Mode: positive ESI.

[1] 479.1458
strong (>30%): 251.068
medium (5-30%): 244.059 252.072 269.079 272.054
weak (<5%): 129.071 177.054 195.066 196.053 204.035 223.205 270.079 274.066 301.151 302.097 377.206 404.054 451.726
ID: Composition C28H24NaO6+; not identified further. A better scan would help confirm this. (p = 0.92). Retention time: 4.7 min.
Annotated peaks: 251.068 = C14H12NaO3+

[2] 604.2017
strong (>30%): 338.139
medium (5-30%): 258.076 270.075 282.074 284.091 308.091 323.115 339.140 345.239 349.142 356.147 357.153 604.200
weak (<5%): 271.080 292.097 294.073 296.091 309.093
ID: Ion C29H34NO13+, likely [M+H]+ of C29H33NO13; structure open. (p = 0.84). Retention time: 4.4 min.
Annotated peaks: 604.200 = C29H34NO13+ (precursor); 356.147 = C20H22NO5+; 349.142 = C22H21O4+; 338.139 = C20H20NO4+; 323.115 = C19H17NO4+•; 308.091 = C18H14NO4+; 296.091 = C17H14NO4+; 292.097 = C18H14NO3+; 284.091 = C16H14NO4+; 270.075 = C15H12NO4+; 258.076 = C14H12NO4+

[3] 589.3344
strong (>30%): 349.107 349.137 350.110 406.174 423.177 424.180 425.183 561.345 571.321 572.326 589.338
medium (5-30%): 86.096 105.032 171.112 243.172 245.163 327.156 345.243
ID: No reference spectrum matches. No formula scored well. Low-mass fragments fit 86.096 C5H12N+. Commonly read as 86.096 (leucine or isoleucine immonium), though other structures fit. Retention time: 4.5 min.

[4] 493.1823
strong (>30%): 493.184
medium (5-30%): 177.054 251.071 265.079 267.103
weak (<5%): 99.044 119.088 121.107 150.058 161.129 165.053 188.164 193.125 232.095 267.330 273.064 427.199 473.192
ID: Tentative composition C26H30NaO8+. A better scan would help confirm this. Retention time: 4.8 min.

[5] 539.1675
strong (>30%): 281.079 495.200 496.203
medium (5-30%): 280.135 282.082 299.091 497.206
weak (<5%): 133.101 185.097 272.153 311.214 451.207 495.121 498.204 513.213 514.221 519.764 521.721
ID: Composition C30H28NaO8+; not identified further. Much of the strong signal is not assigned to this ion. Retention time: 4.6 min.

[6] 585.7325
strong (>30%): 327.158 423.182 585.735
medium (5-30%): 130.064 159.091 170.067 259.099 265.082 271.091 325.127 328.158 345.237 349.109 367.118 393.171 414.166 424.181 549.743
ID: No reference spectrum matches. No formula scored well. Low-mass fragments fit 159.091 C10H11N2+, 130.064 C9H8N+. Commonly read as 130.064 (indole methylene), though other structures fit. Retention time: 4.7 min.

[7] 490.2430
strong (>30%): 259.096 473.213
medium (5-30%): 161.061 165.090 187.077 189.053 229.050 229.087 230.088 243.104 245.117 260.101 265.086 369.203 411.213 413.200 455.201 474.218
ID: Tentative composition C26H36NO8+. A better scan would help confirm this. Retention time: 4.6 min.

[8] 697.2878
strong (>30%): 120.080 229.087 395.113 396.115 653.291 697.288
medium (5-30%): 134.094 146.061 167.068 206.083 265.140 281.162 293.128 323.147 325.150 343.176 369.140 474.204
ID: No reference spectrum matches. No formula scored well. Low-mass fragments fit 120.080 C8H10N+. Commonly read as 120.080 (phenylalanine immonium), though other structures fit. Retention time: 4.8 min.

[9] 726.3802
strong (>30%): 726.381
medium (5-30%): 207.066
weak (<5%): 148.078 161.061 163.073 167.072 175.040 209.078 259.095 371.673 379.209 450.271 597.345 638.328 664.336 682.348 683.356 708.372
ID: Ion C34H53N7NaO9+, likely [M+Na]+ of C34H53N7O9; structure open. A better scan would help confirm this. (p = 0.72). Retention time: 4.5 min.
Annotated peaks: 726.381 = C34H53N7NaO9+ (precursor); 167.072 = C12H9N+•; 163.073 = C8H12NaO2+

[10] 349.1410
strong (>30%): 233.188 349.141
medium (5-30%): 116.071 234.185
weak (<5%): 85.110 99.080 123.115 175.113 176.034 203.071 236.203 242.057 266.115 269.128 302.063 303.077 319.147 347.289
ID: Composition C20H22NaO4+; not identified further. This ion alone may not settle the call. Retention time: 4.5 min.

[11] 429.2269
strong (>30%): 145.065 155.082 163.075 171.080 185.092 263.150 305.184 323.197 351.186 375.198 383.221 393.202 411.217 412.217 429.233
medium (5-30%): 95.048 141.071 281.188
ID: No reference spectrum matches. No formula scored well. Losses from the precursor: H2O to 411.217, CH2O2 to 383.221. Retention time: 4.6 min.

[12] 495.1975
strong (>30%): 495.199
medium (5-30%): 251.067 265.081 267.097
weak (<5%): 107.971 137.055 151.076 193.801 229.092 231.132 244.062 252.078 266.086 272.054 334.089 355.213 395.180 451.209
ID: Tentative composition C26H32NaO8+. This ion alone may not settle the call. Retention time: 4.6 min.

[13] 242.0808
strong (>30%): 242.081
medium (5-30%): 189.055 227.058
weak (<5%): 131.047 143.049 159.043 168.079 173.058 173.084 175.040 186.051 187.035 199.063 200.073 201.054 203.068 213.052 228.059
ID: Composition C14H12NO3+; not identified further. A better scan would help confirm this. (p = 0.97). Retention time: 4.2 min.
Annotated peaks: 242.081 = C14H12NO3+ (precursor); 227.058 = C13H9NO3+•; 201.054 = C12H9O3+ (loss of C2H3N); 189.055 = C11H9O3+ (loss of C3H3N); 173.084 = C11H11NO+•; 159.043 = C10H7O2+ (loss of C4H5NO); 143.049 = C10H7O+ (loss of C4H5NO2)

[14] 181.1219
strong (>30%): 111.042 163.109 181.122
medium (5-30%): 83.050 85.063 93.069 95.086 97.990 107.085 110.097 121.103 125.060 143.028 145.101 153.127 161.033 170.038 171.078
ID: Composition C11H17O2+; not identified further. Retention time: 4.5 min.

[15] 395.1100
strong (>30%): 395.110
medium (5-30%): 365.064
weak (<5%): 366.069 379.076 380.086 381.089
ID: [M+Na]+ of C20H20O7; probably Tangeritin, COc1ccc(-c2cc(=O)c3c(OC)c(OC)c(OC)c(OC)c3o2)cc1 or a near isomer. Class: Flavonoids. (p = 0.77). Retention time: 4.9 min.
Annotated peaks: 395.110 = C20H20NaO7+ (precursor); 380.086 = C19H17NaO7+•; 365.064 = C18H14NaO7+ (loss of C2H6)
Ranked candidates for C20H20O7 [M+Na]+: 34% Tangeritin, COc1ccc(-c2cc(=O)c3c(OC)c(OC)c(OC)c(OC)c3o2)cc1; 5% 5,6,7,8-tetramethoxy-2-(2-methoxyphenyl)chromen-4-one, COc1ccccc1-c1cc(=O)c2c(OC)c(OC)c(OC)c(OC)c2o1; 4% Sinensetin, COc1ccc(-c2cc(=O)c3c(OC)c(OC)c(OC)cc3o2)cc1OC; 57% something else

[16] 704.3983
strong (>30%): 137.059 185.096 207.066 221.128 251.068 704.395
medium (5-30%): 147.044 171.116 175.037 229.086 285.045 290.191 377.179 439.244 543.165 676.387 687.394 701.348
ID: Ion C34H54N7O9+, likely [M+H]+ of C34H53N7O9; structure open. A better scan would help confirm this. (p = 0.81). Retention time: 4.5 min.
Annotated peaks: 704.395 = C34H54N7O9+ (precursor); 687.394 = C34H53N7O8+•; 290.191 = C21H24N+; 229.086 = C14H13O3+; 221.128 = C12H17N2O2+; 207.066 = C12H7N4+; 185.096 = C13H13O+; 171.116 = C13H15+; 147.044 = C9H7O2+; 137.059 = C8H9O2+

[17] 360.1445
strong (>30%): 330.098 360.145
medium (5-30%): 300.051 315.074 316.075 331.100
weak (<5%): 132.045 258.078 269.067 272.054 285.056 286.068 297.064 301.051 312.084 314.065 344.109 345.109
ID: Ion C19H22NO6+, likely [M+H]+ of C19H21NO6; structure open. A better scan would help confirm this. (p = 0.81). Retention time: 4.6 min.
Annotated peaks: 360.145 = C19H22NO6+ (precursor); 330.098 = C17H16NO6+ (loss of C2H6); 272.054 = C14H10NO5+ (loss of C5H12O)

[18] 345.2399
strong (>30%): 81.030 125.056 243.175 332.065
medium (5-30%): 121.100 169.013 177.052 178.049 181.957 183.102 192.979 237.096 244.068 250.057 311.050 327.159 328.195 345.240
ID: Tentative composition C20H34NaO3+. Much of the strong signal is not assigned to this ion. Retention time: 4.2 min.

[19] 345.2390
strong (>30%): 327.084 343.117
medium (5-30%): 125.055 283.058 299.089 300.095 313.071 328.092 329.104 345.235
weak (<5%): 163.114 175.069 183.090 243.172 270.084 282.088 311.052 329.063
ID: Tentative composition C20H34NaO3+. A better scan would help confirm this. Much of the strong signal is not assigned to this ion. Retention time: 4.8 min.

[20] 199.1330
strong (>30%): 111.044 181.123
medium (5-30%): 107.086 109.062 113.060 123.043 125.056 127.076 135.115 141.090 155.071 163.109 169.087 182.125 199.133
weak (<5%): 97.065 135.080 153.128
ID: Ion C11H19O3+, likely [M+H]+ of C11H18O3; structure open. A better scan would help confirm this. (p = 0.89). Retention time: 4.5 min.
Annotated peaks: 199.133 = C11H19O3+ (precursor); 181.123 = C11H17O2+ (loss of H2O); 155.071 = C8H11O3+ (loss of C3H8); 141.090 = C8H13O2+ (loss of C3H6O); 135.080 = C9H11O+ (loss of C2H8O2); 127.076 = C7H11O2+ (loss of C4H8O); 113.060 = C6H9O2+ (loss of C5H10O); 111.044 = C6H7O2+ (loss of C5H12O); 97.065 = C6H9O+ (loss of C5H10O2)

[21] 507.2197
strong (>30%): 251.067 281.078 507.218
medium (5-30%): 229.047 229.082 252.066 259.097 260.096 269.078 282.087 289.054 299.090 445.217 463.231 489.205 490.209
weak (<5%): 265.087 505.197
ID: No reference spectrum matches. No formula scored well. Retention time: 4.4 min.

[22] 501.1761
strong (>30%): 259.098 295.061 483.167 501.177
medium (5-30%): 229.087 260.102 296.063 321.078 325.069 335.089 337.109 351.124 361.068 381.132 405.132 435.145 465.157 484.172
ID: Tentative composition C26H29O10+. A better scan would help confirm this. Retention time: 4.2 min.

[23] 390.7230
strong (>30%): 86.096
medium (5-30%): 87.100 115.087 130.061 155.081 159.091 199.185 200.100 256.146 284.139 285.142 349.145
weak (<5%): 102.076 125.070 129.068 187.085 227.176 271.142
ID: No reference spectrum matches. No formula scored well. Low-mass fragments fit 159.091 C10H11N2+, 115.087 C5H11N2O+, 86.096 C5H12N+. Commonly read as 159.091 (tryptophan immonium), 86.096 (leucine or isoleucine immonium), though other structures fit. Retention time: 4.8 min.

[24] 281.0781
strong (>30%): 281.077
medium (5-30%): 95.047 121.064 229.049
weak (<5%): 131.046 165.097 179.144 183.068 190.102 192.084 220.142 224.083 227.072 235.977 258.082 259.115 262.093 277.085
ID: Tentative composition C15H14NaO4+. Retention time: 4.5 min.

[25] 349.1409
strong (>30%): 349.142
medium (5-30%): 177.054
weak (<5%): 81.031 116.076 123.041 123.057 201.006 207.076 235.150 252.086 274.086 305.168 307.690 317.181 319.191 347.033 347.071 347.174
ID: Composition C20H22NaO4+; not identified further. This ion alone may not settle the call. Retention time: 4.1 min.

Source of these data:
Organism: Citrus sinensis
Instrument: maXis 4G
Study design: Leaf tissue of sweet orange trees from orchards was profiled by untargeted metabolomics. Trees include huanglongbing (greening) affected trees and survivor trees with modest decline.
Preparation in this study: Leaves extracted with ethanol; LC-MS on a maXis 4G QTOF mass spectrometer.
Material: leaf
Method: maXis 4G LC-MS
Extract: ethanol
Project: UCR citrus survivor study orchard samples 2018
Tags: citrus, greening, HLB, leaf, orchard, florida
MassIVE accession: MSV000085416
